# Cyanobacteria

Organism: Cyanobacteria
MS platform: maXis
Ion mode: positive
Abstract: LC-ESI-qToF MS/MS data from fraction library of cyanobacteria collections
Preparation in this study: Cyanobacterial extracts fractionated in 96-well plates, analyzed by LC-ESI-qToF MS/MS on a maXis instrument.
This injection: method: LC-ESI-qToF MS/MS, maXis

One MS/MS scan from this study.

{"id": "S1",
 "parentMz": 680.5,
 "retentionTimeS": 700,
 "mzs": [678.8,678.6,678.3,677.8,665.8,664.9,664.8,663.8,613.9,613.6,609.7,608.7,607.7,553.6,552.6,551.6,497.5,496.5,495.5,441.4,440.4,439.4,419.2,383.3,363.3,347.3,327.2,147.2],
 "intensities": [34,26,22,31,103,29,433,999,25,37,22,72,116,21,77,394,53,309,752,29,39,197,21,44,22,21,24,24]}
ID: Tentative composition C42H67NO4P+. This scan alone may not settle the call.
